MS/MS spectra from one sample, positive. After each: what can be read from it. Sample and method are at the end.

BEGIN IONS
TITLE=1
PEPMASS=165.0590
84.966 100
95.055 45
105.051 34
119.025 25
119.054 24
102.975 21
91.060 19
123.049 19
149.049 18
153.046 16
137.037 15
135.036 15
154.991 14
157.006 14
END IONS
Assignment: Reads as inorganic or metal-containing ion. A better scan would help confirm this. (p = 0.72). RT = 0.4 min

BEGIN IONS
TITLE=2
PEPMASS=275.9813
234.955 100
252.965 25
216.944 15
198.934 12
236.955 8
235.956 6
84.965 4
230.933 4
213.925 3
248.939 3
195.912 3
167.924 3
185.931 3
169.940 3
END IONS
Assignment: Reads as inorganic or metal-containing ion. (p = 0.80). RT = 0.2 min

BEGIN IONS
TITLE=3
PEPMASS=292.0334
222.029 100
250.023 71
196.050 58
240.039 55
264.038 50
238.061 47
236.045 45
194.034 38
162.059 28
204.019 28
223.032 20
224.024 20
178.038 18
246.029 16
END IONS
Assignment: Likely calcium adduct ion: CaC12H14NO3S+. (p = 0.84). RT = 0.5 min

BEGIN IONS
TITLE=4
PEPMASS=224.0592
162.060 100 C6H12NO2S+
134.065 22 C5H12NOS+
144.050 19 C6H10NOS+
116.054 13 C5H10NS+
164.038 7 C5H10NO3S+
163.062 5
106.070 4
107.053 3
136.045 3
178.078 3
184.972 2
END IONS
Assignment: Tentative composition C7H14NO5S+. Another ion of the same compound would help confirm this. (p = 0.67). RT = 0.7 min

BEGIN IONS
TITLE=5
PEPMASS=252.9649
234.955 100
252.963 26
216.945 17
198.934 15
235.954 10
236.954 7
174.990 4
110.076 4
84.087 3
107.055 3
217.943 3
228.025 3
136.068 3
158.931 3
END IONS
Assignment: Reads as inorganic or metal-containing ion. (p = 0.80). RT = 1.1 min

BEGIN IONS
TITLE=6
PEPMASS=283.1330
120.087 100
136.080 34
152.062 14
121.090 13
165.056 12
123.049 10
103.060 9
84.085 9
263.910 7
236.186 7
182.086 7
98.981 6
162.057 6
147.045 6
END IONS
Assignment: Tentative composition C13H19N2O5+. A better scan would help confirm this. RT = 0.8 min

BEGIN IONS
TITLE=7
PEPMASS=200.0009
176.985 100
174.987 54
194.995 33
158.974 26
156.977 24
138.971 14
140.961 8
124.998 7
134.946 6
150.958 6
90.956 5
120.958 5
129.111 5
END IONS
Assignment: Reads as inorganic or metal-containing ion. (p = 0.80). RT = 0.8 min

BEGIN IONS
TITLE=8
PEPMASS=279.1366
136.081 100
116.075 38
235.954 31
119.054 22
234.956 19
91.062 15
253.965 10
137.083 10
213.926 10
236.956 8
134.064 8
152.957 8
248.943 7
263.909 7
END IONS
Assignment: Tentative composition C14H19N2O4+. A better scan would help confirm this. Some main peaks are unassigned, so the spectrum may be mixed. RT = 1.4 min

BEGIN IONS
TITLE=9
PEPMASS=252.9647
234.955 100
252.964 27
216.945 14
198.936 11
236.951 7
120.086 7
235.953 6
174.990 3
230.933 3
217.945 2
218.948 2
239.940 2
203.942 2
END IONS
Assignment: Reads as inorganic or metal-containing ion. (p = 0.80). RT = 1.7 min

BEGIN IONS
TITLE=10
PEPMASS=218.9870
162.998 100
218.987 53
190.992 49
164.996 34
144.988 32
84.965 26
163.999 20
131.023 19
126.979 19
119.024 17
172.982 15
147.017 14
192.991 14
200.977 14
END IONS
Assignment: Neutral losses: H2O to 200.977, CO to 190.992, CH2O2 to 172.982, C2H2O3 to 144.988. RT = 0.3 min

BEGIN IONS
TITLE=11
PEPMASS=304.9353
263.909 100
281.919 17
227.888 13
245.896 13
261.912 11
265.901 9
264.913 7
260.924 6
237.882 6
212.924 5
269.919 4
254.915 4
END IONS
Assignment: Reads as inorganic or metal-containing ion. (p = 0.80). RT = 0.1 min

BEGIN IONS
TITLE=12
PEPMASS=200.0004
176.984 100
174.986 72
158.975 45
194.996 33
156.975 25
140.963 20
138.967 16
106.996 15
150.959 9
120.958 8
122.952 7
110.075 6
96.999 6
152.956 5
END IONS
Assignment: Reads as inorganic or metal-containing ion. (p = 0.80). RT = 1.2 min

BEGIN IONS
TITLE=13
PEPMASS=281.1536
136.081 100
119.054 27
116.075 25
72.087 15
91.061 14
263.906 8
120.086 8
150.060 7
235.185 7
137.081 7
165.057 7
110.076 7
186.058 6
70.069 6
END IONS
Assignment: Ion C14H21N2O4+, likely [M+H]+ of C14H20N2O4; structure open. Some main peaks are unassigned, so the spectrum may be mixed. RT = 1.4 min

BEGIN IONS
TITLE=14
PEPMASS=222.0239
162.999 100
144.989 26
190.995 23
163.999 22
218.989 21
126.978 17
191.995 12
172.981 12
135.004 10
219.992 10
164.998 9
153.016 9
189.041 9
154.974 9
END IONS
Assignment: Likely calcium adduct ion: CaC4H12N3O3S+. (p = 0.64). RT = 0.3 min

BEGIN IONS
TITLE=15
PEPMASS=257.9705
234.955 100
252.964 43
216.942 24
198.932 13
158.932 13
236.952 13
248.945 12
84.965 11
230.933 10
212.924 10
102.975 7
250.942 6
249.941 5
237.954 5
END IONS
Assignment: Reads as inorganic or metal-containing ion. (p = 0.80). RT = 0.1 min

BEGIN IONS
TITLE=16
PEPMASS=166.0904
120.086 100 C5H14NS+
103.059 84 C5H11S+
84.965 36
133.057 22
159.036 21
104.056 17
105.051 15
95.054 12
91.059 10 C4H11S+
116.041 9
144.035 8
160.043 8
116.053 7 C5H10NS+
121.088 7
END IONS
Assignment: Tentative composition C6H16NO2S+. (p = 0.56). RT = 0.6 min.
Structure candidates for C6H15NO2S [M+H]+, most likely first: C[SH](C)CCC(N)C(=O)O: 34% | none of these: 66%

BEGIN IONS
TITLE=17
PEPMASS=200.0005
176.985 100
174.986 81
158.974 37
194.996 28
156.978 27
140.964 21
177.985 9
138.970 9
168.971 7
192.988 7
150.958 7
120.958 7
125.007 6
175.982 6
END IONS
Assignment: Reads as inorganic or metal-containing ion. (p = 0.80). RT = 0.1 min

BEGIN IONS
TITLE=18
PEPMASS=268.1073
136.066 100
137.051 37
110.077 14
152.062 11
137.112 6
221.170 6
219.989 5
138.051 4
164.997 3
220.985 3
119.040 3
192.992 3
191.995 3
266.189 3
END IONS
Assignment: The ion is C10H14N5O4+. A better scan would help confirm this. Some main peaks are unassigned, so the spectrum may be mixed. RT = 0.6 min

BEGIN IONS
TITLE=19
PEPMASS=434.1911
434.191 100 C17H32N5O4S2+ precursor
169.102 49 C13H13+
201.074 34 C13H13S+
392.181 21 C15H30N5O3S2+
127.092 18
323.161 14 C12H27N4O2S2+
272.147 11
416.181 10 C17H30N5O3S2+
306.132 9 C12H24N3O2S2+
289.172 9 C12H25N4O2S+
374.169 8 C15H28N5O2S2+
257.200 8
159.063 7
240.173 7 C12H22N3O2+
END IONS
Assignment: Ion C17H32N5O4S2+, likely [M+H]+ of C17H31N5O4S2; structure open. A better scan would help confirm this. (p = 0.81). RT = 0.8 min

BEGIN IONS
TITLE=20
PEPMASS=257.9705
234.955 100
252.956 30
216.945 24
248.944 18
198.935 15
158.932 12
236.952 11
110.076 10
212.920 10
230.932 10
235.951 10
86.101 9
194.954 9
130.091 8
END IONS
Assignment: Reads as inorganic or metal-containing ion. (p = 0.80). RT = 1.2 min

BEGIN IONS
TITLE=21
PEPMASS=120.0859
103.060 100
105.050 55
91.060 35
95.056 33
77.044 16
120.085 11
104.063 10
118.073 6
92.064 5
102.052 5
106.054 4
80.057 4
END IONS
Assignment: Tentative composition C5H14NS+. The call may need more than this one scan. Some main peaks are unassigned, so the spectrum may be mixed. RT = 0.6 min

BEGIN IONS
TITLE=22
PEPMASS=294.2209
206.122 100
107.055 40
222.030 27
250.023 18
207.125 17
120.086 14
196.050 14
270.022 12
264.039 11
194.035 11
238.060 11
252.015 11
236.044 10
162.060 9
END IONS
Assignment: Formula candidates: C13H32N3O2S+ 0.12. RT = 0.7 min

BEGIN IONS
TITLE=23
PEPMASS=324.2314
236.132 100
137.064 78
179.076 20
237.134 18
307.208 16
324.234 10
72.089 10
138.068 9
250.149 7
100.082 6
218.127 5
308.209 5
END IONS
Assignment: Ion C17H30N3O3+, likely [M+H]+ of C17H29N3O3; structure open. RT = 1.4 min

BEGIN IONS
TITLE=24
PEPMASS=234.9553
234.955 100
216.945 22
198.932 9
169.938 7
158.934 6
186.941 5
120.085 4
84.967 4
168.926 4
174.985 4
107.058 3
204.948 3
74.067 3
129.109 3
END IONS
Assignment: Reads as inorganic or metal-containing ion. A better scan would help confirm this. (p = 0.78). RT = 1.4 min

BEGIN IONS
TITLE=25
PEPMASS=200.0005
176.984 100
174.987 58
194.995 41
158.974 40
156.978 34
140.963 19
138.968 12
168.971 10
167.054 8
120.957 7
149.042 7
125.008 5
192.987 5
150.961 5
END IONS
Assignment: Reads as inorganic or metal-containing ion. (p = 0.80). RT = 1.5 min

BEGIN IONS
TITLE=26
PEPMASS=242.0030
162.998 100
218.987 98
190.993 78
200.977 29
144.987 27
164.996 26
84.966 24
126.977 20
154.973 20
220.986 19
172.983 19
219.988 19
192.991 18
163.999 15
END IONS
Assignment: Reads as inorganic or metal-containing ion. (p = 0.80). RT = 0.3 min

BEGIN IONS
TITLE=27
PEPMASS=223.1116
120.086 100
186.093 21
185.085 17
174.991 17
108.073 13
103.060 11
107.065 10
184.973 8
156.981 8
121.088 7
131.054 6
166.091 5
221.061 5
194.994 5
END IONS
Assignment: Formula candidates: C8H19N2O3S+ 0.10. RT = 1.7 min

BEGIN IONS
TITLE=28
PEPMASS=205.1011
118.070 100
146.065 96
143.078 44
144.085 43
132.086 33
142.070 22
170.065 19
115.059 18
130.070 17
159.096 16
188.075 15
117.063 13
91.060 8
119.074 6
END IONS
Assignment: Ion C11H13N2O2+, likely [M+H]+ of C11H12N2O2; structure open. Some main peaks are unassigned, so the spectrum may be mixed. RT = 1.8 min

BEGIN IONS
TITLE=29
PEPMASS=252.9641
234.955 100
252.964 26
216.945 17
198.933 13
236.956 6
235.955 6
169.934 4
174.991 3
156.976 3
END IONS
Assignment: Reads as inorganic or metal-containing ion. (p = 0.80). RT = 0.0 min

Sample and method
Source: Mus musculus
Instrument: impact
Preparation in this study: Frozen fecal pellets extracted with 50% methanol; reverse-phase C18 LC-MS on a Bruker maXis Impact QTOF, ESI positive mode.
Method: LC-MS C18 positive ESI, maXis Impact
Material: feces
Extract: 50% methanol
Health: healthy
Time: day 49 post-infection
Infection phase: post
Treatment: uninfected control
Latitude and longitude as deposited: 32.84 N, 117.26 W
Repository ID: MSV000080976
